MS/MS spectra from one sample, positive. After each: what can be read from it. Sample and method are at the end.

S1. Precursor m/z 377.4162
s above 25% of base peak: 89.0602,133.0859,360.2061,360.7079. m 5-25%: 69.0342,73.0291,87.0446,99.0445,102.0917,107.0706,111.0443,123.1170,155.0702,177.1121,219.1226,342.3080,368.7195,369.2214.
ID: Fragments with one fitting formula: 111.0443 C6H7O2+, 107.0706 C4H11O3+, 102.0917 C5H12NO+, 99.0445 C5H7O2+, 89.0602 C4H9O2+, 87.0446 C4H7O2+, 73.0291 C3H5O2+, 69.0342 C4H5O+. Commonly read as 89.0602 (polyethylene glycol unit), though other structures fit. Collision energy 25.

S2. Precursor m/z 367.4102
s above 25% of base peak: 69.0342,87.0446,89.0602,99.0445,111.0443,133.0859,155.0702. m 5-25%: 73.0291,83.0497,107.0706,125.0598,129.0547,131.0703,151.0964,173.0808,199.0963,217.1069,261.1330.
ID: Fragments with one fitting formula: 107.0706 C4H11O3+, 99.0445 C5H7O2+, 89.0602 C4H9O2+, 87.0446 C4H7O2+, 83.0497 C5H7O+, 73.0291 C3H5O2+, 69.0342 C4H5O+. Commonly read as 89.0602 (polyethylene glycol unit), though other structures fit. Collision energy 25.

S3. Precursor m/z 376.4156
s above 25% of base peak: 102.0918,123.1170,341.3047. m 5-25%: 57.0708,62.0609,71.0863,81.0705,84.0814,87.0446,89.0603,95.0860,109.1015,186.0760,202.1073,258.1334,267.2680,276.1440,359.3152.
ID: Fragments with one fitting formula: 109.1015 C8H13+, 102.0918 C5H12NO+, 95.0860 C7H11+, 89.0603 C4H9O2+, 87.0446 C4H7O2+, 84.0814 C5H10N+, 81.0705 C6H9+, 71.0863 C5H11+, 62.0609 C2H8NO+. Collision energy 25.

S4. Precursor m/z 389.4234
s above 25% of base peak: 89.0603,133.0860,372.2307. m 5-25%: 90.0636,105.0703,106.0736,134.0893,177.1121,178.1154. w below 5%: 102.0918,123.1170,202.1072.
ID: Fragments with one fitting formula: 105.0703 C8H9+, 89.0603 C4H9O2+. Commonly read as 89.0603 (polyethylene glycol unit), though other structures fit. Collision energy 25.

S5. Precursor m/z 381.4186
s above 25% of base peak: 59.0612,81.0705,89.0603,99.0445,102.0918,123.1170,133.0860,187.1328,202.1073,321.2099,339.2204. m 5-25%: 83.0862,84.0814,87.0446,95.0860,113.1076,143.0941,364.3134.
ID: Fragments with one fitting formula: 143.0941 C5H11N4O+, 102.0918 C5H12NO+, 99.0445 C5H7O2+, 95.0860 C7H11+, 89.0603 C4H9O2+, 87.0446 C4H7O2+, 84.0814 C5H10N+, 83.0862 C6H11+, 81.0705 C6H9+, 59.0612 C2H7N2+. Commonly read as 89.0603 (polyethylene glycol unit), 84.0814 (lysine or pipecolate immonium), though other structures fit. Collision energy 25.

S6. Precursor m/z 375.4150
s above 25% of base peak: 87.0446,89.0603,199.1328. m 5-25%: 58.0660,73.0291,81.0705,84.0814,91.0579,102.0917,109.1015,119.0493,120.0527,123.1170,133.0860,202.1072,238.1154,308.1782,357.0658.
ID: Fragments with one fitting formula: 109.1015 C8H13+, 102.0917 C5H12NO+, 89.0603 C4H9O2+, 87.0446 C4H7O2+, 84.0814 C5H10N+, 81.0705 C6H9+, 73.0291 C3H5O2+, 58.0660 C3H8N+. Commonly read as 89.0603 (polyethylene glycol unit), though other structures fit. Collision energy 25.

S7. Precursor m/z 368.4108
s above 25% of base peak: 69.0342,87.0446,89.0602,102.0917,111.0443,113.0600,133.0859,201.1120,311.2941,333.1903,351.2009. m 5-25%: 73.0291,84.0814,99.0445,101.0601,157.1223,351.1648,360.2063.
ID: Fragments with one fitting formula: 111.0443 C6H7O2+, 102.0917 C5H12NO+, 101.0601 C5H9O2+, 99.0445 C5H7O2+, 89.0602 C4H9O2+, 87.0446 C4H7O2+, 84.0814 C5H10N+, 73.0291 C3H5O2+, 69.0342 C4H5O+. Commonly read as 89.0602 (polyethylene glycol unit), though other structures fit. Collision energy 25.

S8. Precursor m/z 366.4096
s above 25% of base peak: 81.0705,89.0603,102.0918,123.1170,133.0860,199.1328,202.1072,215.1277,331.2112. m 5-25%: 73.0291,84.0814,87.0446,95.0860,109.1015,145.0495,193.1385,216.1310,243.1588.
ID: Fragments with one fitting formula: 109.1015 C8H13+, 102.0918 C5H12NO+, 95.0860 C7H11+, 89.0603 C4H9O2+, 87.0446 C4H7O2+, 84.0814 C5H10N+, 81.0705 C6H9+, 73.0291 C3H5O2+. Commonly read as 89.0603 (polyethylene glycol unit), 84.0814 (lysine or pipecolate immonium), though other structures fit. Collision energy 25.

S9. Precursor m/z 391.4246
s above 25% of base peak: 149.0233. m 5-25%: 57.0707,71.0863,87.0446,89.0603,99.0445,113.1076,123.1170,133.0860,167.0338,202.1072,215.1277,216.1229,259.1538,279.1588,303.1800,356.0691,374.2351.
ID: Fragments with one fitting formula: 99.0445 C5H7O2+, 89.0603 C4H9O2+, 87.0446 C4H7O2+, 71.0863 C5H11+, 57.0707 C4H9+. Commonly read as 89.0603 (polyethylene glycol unit), though other structures fit. Collision energy 25.

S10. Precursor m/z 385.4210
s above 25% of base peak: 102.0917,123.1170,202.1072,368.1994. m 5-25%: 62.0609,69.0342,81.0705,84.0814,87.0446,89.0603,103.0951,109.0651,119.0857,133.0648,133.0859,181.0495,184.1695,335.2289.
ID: Fragments with one fitting formula: 109.0651 C7H9O+, 102.0917 C5H12NO+, 89.0603 C4H9O2+, 87.0446 C4H7O2+, 84.0814 C5H10N+, 81.0705 C6H9+, 69.0342 C4H5O+, 62.0609 C2H8NO+. Commonly read as 89.0603 (polyethylene glycol unit), though other structures fit. Collision energy 25.

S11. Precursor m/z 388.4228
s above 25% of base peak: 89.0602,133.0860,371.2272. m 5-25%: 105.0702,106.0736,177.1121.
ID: Fragments with one fitting formula: 105.0702 C8H9+, 89.0602 C4H9O2+. Commonly read as 89.0602 (polyethylene glycol unit), though other structures fit. Collision energy 25.

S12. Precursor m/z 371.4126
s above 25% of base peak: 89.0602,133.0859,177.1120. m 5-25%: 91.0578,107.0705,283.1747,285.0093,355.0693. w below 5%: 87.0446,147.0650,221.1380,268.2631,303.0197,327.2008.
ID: Fragments with one fitting formula: 107.0705 C4H11O3+, 89.0602 C4H9O2+. Commonly read as 89.0602 (polyethylene glycol unit), though other structures fit. Collision energy 25.

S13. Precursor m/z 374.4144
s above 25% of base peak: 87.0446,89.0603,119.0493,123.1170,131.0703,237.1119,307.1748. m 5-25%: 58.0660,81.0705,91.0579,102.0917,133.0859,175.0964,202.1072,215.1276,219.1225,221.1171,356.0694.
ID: Fragments with one fitting formula: 102.0917 C5H12NO+, 89.0603 C4H9O2+, 87.0446 C4H7O2+, 81.0705 C6H9+, 58.0660 C3H8N+. Commonly read as 89.0603 (polyethylene glycol unit), though other structures fit. Collision energy 25.

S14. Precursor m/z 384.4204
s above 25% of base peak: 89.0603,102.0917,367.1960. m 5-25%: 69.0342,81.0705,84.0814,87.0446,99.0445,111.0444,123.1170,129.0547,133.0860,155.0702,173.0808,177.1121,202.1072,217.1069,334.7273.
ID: Fragments with one fitting formula: 111.0444 C6H7O2+, 102.0917 C5H12NO+, 99.0445 C5H7O2+, 89.0603 C4H9O2+, 87.0446 C4H7O2+, 84.0814 C5H10N+, 81.0705 C6H9+, 69.0342 C4H5O+. Commonly read as 89.0603 (polyethylene glycol unit), though other structures fit. Collision energy 25.

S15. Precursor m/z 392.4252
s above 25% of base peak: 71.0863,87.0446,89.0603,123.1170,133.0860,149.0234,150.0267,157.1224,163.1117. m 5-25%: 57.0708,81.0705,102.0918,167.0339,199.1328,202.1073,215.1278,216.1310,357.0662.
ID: Fragments with one fitting formula: 102.0918 C5H12NO+, 89.0603 C4H9O2+, 87.0446 C4H7O2+, 81.0705 C6H9+, 71.0863 C5H11+. Commonly read as 89.0603 (polyethylene glycol unit), though other structures fit. Collision energy 25.

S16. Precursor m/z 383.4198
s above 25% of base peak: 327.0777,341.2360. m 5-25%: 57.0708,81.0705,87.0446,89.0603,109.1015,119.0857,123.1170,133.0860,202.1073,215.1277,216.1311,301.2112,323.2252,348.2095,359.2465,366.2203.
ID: Fragments with one fitting formula: 109.1015 C8H13+, 89.0603 C4H9O2+, 87.0446 C4H7O2+, 81.0705 C6H9+, 57.0708 C4H9+. Collision energy 25.

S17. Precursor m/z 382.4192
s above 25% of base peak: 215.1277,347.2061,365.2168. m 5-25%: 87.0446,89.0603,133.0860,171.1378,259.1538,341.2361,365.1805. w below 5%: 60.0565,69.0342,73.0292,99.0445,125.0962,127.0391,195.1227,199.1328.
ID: Fragments with one fitting formula: 89.0603 C4H9O2+, 87.0446 C4H7O2+. Commonly read as 89.0603 (polyethylene glycol unit), though other structures fit. Collision energy 25.

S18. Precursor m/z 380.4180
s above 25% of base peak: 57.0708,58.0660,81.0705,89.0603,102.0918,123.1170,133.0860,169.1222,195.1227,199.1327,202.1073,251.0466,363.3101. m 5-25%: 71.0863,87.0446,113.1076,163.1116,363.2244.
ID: Fragments with one fitting formula: 102.0918 C5H12NO+, 89.0603 C4H9O2+, 87.0446 C4H7O2+, 81.0705 C6H9+, 71.0863 C5H11+, 58.0660 C3H8N+. Commonly read as 89.0603 (polyethylene glycol unit), though other structures fit. Collision energy 25.

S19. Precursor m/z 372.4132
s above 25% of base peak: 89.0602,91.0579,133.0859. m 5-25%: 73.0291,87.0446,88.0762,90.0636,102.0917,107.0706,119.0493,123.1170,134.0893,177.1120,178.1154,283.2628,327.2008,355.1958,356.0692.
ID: Fragments with one fitting formula: 107.0706 C4H11O3+, 102.0917 C5H12NO+, 89.0602 C4H9O2+, 88.0762 C4H10NO+, 87.0446 C4H7O2+, 73.0291 C3H5O2+. Commonly read as 89.0602 (polyethylene glycol unit), though other structures fit. Collision energy 25.

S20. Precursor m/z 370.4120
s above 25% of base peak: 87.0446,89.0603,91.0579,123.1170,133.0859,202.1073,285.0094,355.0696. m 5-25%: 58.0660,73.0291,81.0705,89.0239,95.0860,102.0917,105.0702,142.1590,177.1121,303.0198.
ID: Fragments with one fitting formula: 105.0702 C8H9+, 102.0917 C5H12NO+, 95.0860 C7H11+, 89.0603 C4H9O2+, 89.0239 C3H5O3+, 87.0446 C4H7O2+, 81.0705 C6H9+, 73.0291 C3H5O2+, 58.0660 C3H8N+. Commonly read as 89.0603 (polyethylene glycol unit), though other structures fit. Collision energy 25.

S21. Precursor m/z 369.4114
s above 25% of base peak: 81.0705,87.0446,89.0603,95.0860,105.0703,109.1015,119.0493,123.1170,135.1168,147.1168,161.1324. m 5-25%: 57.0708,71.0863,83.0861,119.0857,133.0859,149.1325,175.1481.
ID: Fragments with one fitting formula: 109.1015 C8H13+, 105.0703 C8H9+, 95.0860 C7H11+, 89.0603 C4H9O2+, 87.0446 C4H7O2+, 83.0861 C6H11+, 81.0705 C6H9+, 71.0863 C5H11+. Commonly read as 89.0603 (polyethylene glycol unit), though other structures fit. Collision energy 25.

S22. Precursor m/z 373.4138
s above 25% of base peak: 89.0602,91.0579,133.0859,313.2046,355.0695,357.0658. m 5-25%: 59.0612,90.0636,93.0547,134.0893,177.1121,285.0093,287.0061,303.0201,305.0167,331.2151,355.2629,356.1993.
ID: Fragments with one fitting formula: 89.0602 C4H9O2+, 59.0612 C2H7N2+. Commonly read as 89.0602 (polyethylene glycol unit), though other structures fit. Collision energy 25.

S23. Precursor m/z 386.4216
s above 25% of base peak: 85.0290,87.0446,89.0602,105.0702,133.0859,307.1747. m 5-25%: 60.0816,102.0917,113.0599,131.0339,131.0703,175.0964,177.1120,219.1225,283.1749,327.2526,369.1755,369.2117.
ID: Fragments with one fitting formula: 105.0702 C8H9+, 102.0917 C5H12NO+, 89.0602 C4H9O2+, 87.0446 C4H7O2+, 85.0290 C4H5O2+, 60.0816 C3H10N+. Commonly read as 89.0602 (polyethylene glycol unit), 85.0290 (the acylcarnitine marker), though other structures fit. Collision energy 25.

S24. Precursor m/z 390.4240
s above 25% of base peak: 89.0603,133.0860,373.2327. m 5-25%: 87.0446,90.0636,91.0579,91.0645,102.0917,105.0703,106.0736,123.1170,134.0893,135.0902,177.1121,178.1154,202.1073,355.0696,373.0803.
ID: Fragments with one fitting formula: 105.0703 C8H9+, 102.0917 C5H12NO+, 89.0603 C4H9O2+, 87.0446 C4H7O2+. Commonly read as 89.0603 (polyethylene glycol unit), though other structures fit. Collision energy 25.

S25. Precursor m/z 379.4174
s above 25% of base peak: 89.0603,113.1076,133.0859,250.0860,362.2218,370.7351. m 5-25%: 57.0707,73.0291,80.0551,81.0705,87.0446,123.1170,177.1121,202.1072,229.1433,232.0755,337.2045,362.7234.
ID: Fragments with one fitting formula: 89.0603 C4H9O2+, 87.0446 C4H7O2+, 81.0705 C6H9+, 73.0291 C3H5O2+, 57.0707 C4H9+. Commonly read as 89.0603 (polyethylene glycol unit), though other structures fit. Collision energy 25.

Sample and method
Sample origin: Mus musculus
Mass spectrometer: Thermo Q Exactive Plus Orbitrap
Study design: Mice were orally gavaged weekly for 12 weeks with 50 nm nanoplastic or 500 nm microplastic polystyrene particles, or PBS as control. Liver lipidomics was used to assess changes in hepatic lipid metabolism after particle ingestion.
Preparation in this study: Liver homogenized in water, extracted with CHCl3/MeOH with internal standards, phase separation with ammonium acetate; direct infusion ESI positive on Q Exactive Plus, LipidXplorer quantification.
Time: 12 weeks
Treatment: vehicle (PBS)
Material: liver
This injection: chromatography: None (Direct infusion)
Title: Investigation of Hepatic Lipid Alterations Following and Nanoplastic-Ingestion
